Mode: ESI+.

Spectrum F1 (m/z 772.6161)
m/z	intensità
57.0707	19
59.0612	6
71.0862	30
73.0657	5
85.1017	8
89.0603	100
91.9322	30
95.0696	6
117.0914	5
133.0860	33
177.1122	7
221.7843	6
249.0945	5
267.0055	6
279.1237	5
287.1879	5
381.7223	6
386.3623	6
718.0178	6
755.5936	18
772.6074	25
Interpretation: [M+NH4]+ of C40H82O12; a weak lead is CCCCCCCCCCCCCCCCCCOCCOCCOCCOCCOCCOCCOCCOCCOCCOCCOCCO or something close to it. Likely class: Organooxygen compounds. (p = 0.61). Retention 7.1 min.
Ranked candidates for C40H82O12 [M+NH4]+: 61% CCCCCCCCCCCCCCCCCCOCCOCCOCCOCCOCCOCCOCCOCCOCCOCCOCCO; 39% none of these
Peak assignments: 755.5936 C40H83O12+ (loss of NH3); 386.3623 C23H48NO3+; 287.1879 C15H27O5+; 279.1237 C15H19O5+; 177.1122 C8H17O4+; 133.0860 C6H13O3+; 117.0914 C6H13O2+; 89.0603 C4H9O2+; 85.1017 C6H13+; 73.0657 C4H9O+; 71.0862 C5H11+; 57.0707 C4H9+

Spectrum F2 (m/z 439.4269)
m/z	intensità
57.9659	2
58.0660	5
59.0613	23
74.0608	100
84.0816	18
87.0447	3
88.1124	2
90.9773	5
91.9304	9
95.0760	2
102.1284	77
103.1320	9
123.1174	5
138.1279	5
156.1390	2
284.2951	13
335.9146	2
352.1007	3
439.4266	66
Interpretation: [M+H]+ of C27H54N2O2; a weak lead is CCCCCCCCCCCCCCCCCC(=O)NC1CC(C)(C)N(O)C(C)(C)C1 or something close to it. (p = 0.57). Retention 7.1 min.
Ranked candidates for C27H54N2O2 [M+H]+: 57% CCCCCCCCCCCCCCCCCC(=O)NC1CC(C)(C)N(O)C(C)(C)C1; 43% none of these
Peak assignments: 439.4266 precursor; 284.2951 C18H38NO+ (loss of C9H17NO); 138.1279 C9H16N+; 123.1174 C9H15+; 102.1284 C6H16N+; 84.0816 C5H10N+; 74.0608 C3H8NO+; 59.0613 C2H7N2+; 58.0660 C3H8N+

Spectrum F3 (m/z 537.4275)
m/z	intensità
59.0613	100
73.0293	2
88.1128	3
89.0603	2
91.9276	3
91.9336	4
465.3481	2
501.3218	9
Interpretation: Small ions: 59.0613 C2H7N2+. Formula candidates: C31H57N2O5+ 0.14. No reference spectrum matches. Retention 6.9 min.

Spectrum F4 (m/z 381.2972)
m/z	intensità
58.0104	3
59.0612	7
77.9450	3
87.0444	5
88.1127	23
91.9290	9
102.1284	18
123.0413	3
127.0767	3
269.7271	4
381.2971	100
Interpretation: The ion is C21H42NaO4+. Another ion of the same compound would help confirm this. Retention 6.8 min.

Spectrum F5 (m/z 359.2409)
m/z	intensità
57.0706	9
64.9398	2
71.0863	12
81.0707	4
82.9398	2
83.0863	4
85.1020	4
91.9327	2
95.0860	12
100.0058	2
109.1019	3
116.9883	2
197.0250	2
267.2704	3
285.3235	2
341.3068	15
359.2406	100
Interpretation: Ion C17H36NaO6+, likely [M+Na]+ of C17H36O6; structure open. Likely class: Organooxygen compounds. Another ion of the same compound would help confirm this. (p = 0.88). Retention 7.2 min.
Peak assignments: 359.2406 precursor; 109.1019 C8H13+; 95.0860 C7H11+; 85.1020 C6H13+; 83.0863 C6H11+; 81.0707 C6H9+; 71.0863 C5H11+; 57.0706 C4H9+

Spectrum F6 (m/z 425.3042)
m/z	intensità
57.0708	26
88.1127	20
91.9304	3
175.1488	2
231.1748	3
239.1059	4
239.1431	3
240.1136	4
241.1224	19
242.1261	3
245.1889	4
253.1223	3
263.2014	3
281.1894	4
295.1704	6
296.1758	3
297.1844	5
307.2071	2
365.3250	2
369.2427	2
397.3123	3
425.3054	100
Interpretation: Precursor loses CO to 397.3123. Small ions: 88.1127 C5H14N+, 57.0708 C4H9+. No confident formula. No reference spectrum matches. Retention 6.8 min.

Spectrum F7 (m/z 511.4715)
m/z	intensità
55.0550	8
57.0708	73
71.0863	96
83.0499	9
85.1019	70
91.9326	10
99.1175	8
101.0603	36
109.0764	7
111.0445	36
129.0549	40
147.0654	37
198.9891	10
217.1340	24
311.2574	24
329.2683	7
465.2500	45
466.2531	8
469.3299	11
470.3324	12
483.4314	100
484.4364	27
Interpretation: The ion is C32H63O4+. Likely class: Fatty Acyls. (p = 0.99). Retention 6.7 min.
Peak assignments: 329.2683 C19H37O4+ (loss of C13H26); 311.2574 C19H35O3+; 147.0654 C6H11O4+; 129.0549 C6H9O3+; 111.0445 C6H7O2+; 101.0603 C5H9O2+; 99.1175 C7H15+; 85.1019 C6H13+; 83.0499 C5H7O+; 71.0863 C5H11+; 57.0708 C4H9+; 55.0550 C4H7+

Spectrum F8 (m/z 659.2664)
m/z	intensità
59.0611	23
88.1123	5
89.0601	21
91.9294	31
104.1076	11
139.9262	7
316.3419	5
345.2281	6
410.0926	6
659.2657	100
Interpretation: Best ion formula, uncertain: C33H50KO7P2+. Another ion of the same compound would help confirm this. Retention 6.9 min.

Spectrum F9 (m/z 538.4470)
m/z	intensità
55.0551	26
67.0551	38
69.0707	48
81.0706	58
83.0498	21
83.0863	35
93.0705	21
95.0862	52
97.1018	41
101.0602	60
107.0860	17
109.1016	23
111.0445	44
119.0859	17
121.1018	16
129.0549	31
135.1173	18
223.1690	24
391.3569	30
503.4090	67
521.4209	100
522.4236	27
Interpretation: Best ion formula, uncertain: C32H60NO5+. A better scan would help confirm this. (p = 0.74). Retention 6.7 min.
Peak assignments: 521.4209 C32H57O5+ (loss of NH3); 503.4090 C32H55O4+ (loss of H2O + NH3); 391.3569 C26H47O2+ (loss of C6H13NO3); 223.1690 C14H23O2+; 135.1173 C10H15+; 129.0549 C6H9O3+; 121.1018 C9H13+; 119.0859 C9H11+; 111.0445 C6H7O2+; 109.1016 C8H13+; 107.0860 C8H11+; 101.0602 C5H9O2+; 97.1018 C7H13+; 95.0862 C7H11+; 93.0705 C7H9+; 83.0863 C6H11+; 83.0498 C5H7O+; 81.0706 C6H9+; 69.0707 C5H9+; 67.0551 C5H7+; 55.0551 C4H7+

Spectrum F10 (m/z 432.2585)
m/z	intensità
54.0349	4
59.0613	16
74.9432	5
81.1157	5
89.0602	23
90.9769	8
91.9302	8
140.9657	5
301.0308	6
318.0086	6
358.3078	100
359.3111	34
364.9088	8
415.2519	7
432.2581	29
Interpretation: Small ions: 89.0602 C4H9O2+, 59.0613 C2H7N2+. No confident formula. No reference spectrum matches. Retention 7.2 min.

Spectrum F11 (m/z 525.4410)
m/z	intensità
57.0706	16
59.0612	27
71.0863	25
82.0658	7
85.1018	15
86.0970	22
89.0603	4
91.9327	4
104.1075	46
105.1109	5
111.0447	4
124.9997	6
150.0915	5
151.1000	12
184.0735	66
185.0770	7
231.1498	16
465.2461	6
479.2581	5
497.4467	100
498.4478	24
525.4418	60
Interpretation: Precursor loses CO to 497.4467. Small ions: 104.1075 C5H14NO+, 86.0970 C5H12N+, 85.1018 C6H13+, 82.0658 C5H8N+, 71.0863 C5H11+, 59.0612 C2H7N2+, 57.0706 C4H9+. No confident formula. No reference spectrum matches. Retention 6.8 min.

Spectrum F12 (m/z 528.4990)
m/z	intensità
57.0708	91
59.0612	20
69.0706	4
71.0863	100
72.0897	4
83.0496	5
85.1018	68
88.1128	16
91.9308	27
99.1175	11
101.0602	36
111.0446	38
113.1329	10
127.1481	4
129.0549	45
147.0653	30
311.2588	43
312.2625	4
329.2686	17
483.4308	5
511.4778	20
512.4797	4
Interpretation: Ion C32H66NO4+, likely [M+NH4]+ of C32H62O4; structure open. Likely class: Fatty Acyls. (p = 0.88). Retention 6.8 min.
Ranked candidates for C32H62O4 [M+NH4]+: 16% bis(11-methyldodecyl) hexanedioate, CC(C)CCCCCCCCCCOC(=O)CCCCC(=O)OCCCCCCCCCCC(C)C; 12% ditridecyl hexanedioate, CCCCCCCCCCCCCOC(=O)CCCCC(=O)OCCCCCCCCCCCCC; 72% none of these
Peak assignments: 511.4778 C32H63O4+ (loss of NH3); 329.2686 C19H37O4+ (loss of C13H29N); 147.0653 C6H11O4+; 129.0549 C6H9O3+; 113.1329 C8H17+; 111.0446 C6H7O2+; 101.0602 C5H9O2+; 99.1175 C7H15+; 85.1018 C6H13+; 83.0496 C5H7O+; 71.0863 C5H11+; 57.0708 C4H9+

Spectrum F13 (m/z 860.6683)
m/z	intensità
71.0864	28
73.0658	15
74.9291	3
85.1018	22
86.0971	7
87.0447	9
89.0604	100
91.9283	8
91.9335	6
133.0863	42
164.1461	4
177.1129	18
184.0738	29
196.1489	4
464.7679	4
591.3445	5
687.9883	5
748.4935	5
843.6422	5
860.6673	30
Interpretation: [M+NH4]+ of C44H90O14; a weak lead is CCCCCCCCCCCCCCCCCCOCCOCCOCCOCCOCCOCCOCCOCCOCCOCCOCCOCCOCCO or something close to it. (p = 0.61). Retention 6.9 min.
Ranked candidates for C44H90O14 [M+NH4]+: 61% CCCCCCCCCCCCCCCCCCOCCOCCOCCOCCOCCOCCOCCOCCOCCOCCOCCOCCOCCO; 39% none of these
Peak assignments: 860.6673 precursor; 843.6422 C44H91O14+ (loss of NH3); 177.1129 C8H17O4+; 133.0863 C6H13O3+; 89.0604 C4H9O2+; 87.0447 C4H7O2+; 85.1018 C6H13+; 73.0658 C4H9O+; 71.0864 C5H11+

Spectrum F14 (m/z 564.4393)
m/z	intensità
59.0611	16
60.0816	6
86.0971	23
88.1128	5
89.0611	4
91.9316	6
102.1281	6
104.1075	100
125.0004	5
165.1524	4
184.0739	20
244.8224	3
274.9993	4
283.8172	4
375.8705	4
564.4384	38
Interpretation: Ion C30H63NO6P+, likely [M+H]+ of C30H62NO6P; structure open. Likely class: Glycerophospholipids. (p = 0.92). Retention 7.1 min.
Peak assignments: 564.4384 precursor; 125.0004 C2H6O4P+; 104.1075 C5H14NO+; 102.1281 C6H16N+; 88.1128 C5H14N+; 86.0971 C5H12N+; 60.0816 C3H10N+

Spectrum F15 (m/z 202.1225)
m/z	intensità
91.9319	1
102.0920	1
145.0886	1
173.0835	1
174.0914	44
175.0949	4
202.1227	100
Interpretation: [M+H]+ of C13H15NO; best candidate, uncertain: 6-ethoxy-2,4-dimethylquinoline, CCOc1ccc2nc(C)cc(C)c2c1. (p = 0.66). Retention 6.9 min.
Ranked candidates for C13H15NO [M+H]+: 66% 6-ethoxy-2,4-dimethylquinoline, CCOc1ccc2nc(C)cc(C)c2c1; 34% none of these
Peak assignments: 202.1227 precursor; 174.0914 C11H12NO+ (loss of C2H4)

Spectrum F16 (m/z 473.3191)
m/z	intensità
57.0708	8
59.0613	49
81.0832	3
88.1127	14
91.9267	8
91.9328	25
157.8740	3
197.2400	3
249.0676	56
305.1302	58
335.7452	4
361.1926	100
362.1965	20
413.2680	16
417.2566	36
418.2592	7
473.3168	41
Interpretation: Ion C29H46O3P+, likely [M+H]+ of C29H45O3P; structure open. Likely class: Benzene and substituted derivatives. A better scan would help confirm this. (p = 0.74). Retention 7.2 min.
Ranked candidates for C29H45O3P [M+H]+: 17% bis(2,4-ditert-butylphenyl) methyl phosphite, COP(Oc1ccc(C(C)(C)C)cc1C(C)(C)C)Oc1ccc(C(C)(C)C)cc1C(C)(C)C; 15% CC(C)(C)c1ccc(OP(C)(=O)Oc2ccc(C(C)(C)C)cc2C(C)(C)C)c(C(C)(C)C)c1; 68% none of these
Peak assignments: 473.3168 precursor; 417.2566 C25H38O3P+ (loss of C4H8); 361.1926 C21H30O3P+ (loss of C8H16); 305.1302 C17H22O3P+ (loss of C12H24); 249.0676 C13H14O3P+; 57.0708 C4H9+

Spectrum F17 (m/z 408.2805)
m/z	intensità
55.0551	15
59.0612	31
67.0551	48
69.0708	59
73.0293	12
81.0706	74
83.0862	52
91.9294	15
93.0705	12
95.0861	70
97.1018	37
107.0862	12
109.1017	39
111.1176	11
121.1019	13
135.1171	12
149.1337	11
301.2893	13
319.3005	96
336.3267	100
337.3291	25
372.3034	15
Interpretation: Precursor loses HCl to 372.3034. Small ions: 149.1337 C11H17+, 135.1171 C10H15+, 121.1019 C9H13+, 111.1176 C8H15+, 109.1017 C8H13+, 107.0862 C8H11+, 97.1018 C7H13+, 95.0861 C7H11+, 93.0705 C7H9+, 83.0862 C6H11+, 81.0706 C6H9+, 73.0293 C3H5O2+, 69.0708 C5H9+, 67.0551 C5H7+, 59.0612 C2H7N2+, 55.0551 C4H7+. No confident formula. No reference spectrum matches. Retention 7.1 min.

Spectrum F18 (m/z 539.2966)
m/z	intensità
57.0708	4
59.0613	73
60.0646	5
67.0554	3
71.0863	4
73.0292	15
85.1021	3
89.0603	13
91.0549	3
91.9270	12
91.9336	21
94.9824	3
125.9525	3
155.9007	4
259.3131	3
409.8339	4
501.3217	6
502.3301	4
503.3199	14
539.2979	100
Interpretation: Precursor loses HCl to 503.3199. Small ions: 89.0603 C4H9O2+, 73.0292 C3H5O2+, 71.0863 C5H11+, 59.0613 C2H7N2+, 57.0708 C4H9+. No confident formula. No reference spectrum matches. Retention 6.9 min.

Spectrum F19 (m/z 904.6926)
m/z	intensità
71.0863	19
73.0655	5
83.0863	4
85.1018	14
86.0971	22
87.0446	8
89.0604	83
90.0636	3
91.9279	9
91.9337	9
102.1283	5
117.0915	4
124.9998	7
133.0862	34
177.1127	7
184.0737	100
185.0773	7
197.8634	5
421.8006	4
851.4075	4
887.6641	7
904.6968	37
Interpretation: Small ions: 102.1283 C6H16N+, 89.0604 C4H9O2+, 87.0446 C4H7O2+, 86.0971 C5H12N+, 85.1018 C6H13+, 71.0863 C5H11+. No confident formula. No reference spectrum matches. Retention 6.8 min.

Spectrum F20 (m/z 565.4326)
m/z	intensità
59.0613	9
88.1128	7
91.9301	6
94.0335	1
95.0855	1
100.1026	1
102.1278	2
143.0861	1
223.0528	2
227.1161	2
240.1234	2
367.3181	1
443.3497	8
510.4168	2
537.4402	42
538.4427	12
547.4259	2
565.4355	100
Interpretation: Precursor loses CO to 537.4402. Small ions: 88.1128 C5H14N+, 59.0613 C2H7N2+. Formula candidates: C31H57N4O5+ 0.18. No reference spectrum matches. Retention 6.8 min.

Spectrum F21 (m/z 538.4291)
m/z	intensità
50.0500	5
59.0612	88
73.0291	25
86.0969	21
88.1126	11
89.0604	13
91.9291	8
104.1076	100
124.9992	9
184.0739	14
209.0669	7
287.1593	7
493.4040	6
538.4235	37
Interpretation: Small ions: 104.1076 C5H14NO+, 89.0604 C4H9O2+, 88.1126 C5H14N+, 86.0969 C5H12N+, 73.0291 C3H5O2+, 59.0612 C2H7N2+. No confident formula. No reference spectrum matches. Retention 7.1 min.

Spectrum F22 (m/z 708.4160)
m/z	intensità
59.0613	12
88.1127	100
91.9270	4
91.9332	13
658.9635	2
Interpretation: Small ions: 88.1127 C5H14N+, 59.0613 C2H7N2+. No confident formula. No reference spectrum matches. Retention 7.2 min.

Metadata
Source: Homo sapiens
Acquired on: Q-Exactive
Preparation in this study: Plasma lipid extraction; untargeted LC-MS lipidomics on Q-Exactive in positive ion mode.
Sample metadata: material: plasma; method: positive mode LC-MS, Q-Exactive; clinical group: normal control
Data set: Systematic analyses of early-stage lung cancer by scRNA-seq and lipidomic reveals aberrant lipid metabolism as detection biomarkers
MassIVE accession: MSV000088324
